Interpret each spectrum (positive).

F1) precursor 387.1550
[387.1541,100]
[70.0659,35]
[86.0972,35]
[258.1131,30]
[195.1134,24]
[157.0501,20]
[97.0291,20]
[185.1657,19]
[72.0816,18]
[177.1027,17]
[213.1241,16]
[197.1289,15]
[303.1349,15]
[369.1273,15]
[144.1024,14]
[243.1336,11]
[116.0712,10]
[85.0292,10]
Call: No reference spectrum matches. Formula candidates: C20H23N2O6+ 0.72. If right, neutral C20H22N2O6, [M+H]+. If C20H23N2O6+: assigned ions: 303.1349 C16H19N2O4+, 258.1131 C15H16NO3+, 213.1241 C10H17N2O3+, 197.1289 C10H17N2O2+, 195.1134 C10H15N2O2+, 177.1027 C10H13N2O+, 157.0501 C7H9O4+, 144.1024 C7H14NO2+, 116.0712 C5H10NO2+, 97.0291 C5H5O2+, 86.0972 C5H12N+, 85.0292 C4H5O2+, 72.0816 C4H10N+, 70.0659 C4H8N+. Neutral losses: C5H7NO3 to 258.1131. Observed at 406 s.

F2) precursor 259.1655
[214.1079,100] <C10H16NO4+>
[100.0764,44] <C5H10NO+>
[116.0712,31] <C5H10NO2+>
[86.0972,22] <C5H12N+>
[88.0764,21] <C4H10NO+>
[196.0973,19] <C10H14NO3+>
[224.0924,18]
[213.1235,14] <C10H17N2O3+>
[130.0866,13] <C6H12NO2+>
[178.0867,12] <C10H12NO2+>
[70.0659,11] <C4H8N+>
[153.0662,10]
[81.0343,9] <C5H5O+>
[125.0712,8] <C6H9N2O+>
[242.1279,8]
[195.1128,8] <C10H15N2O2+>
[84.0816,8] <C5H10N+>
[84.0452,7] <C4H6NO+>
Call: Best ion formula, uncertain: C12H23N2O4+. (p = 0.72). Observed at 406 s.

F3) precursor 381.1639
[381.1653,100] <precursor>
[72.0816,30] <C4H10N+>
[70.0659,30] <C4H8N+>
[86.0971,19] <C5H12N+>
[130.0867,16] <C6H12NO2+>
[110.0719,14]
[171.1498,13] <C9H19N2O+>
[363.1585,13]
[172.1530,11]
[84.0816,9] <C5H10N+>
[220.1333,8] <C13H18NO2+>
[156.0774,6]
[116.0713,6] <C5H10NO2+>
[291.1353,6] <C15H19N2O4+>
[84.0453,6] <C4H6NO+>
[120.0814,6] <C8H10N+>
[81.0342,5] <C5H5O+>
[131.0902,5]
Call: C16H26N2NaO7+; most likely C16H26N2O7 as [M+Na]+. No structure assigned. This ion alone may not settle the call. (p = 0.76). Observed at 406 s.

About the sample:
Source given for the study: cereal vinegar sediment (food)
Instrument: Q Exactive HF-X
Extract: 80% methanol
Method: positive mode, HSS T3, Q Exactive HF-X
Material: cereal vinegar sediment
Dataset: LC-MS raw data for cereal vinegar sediments
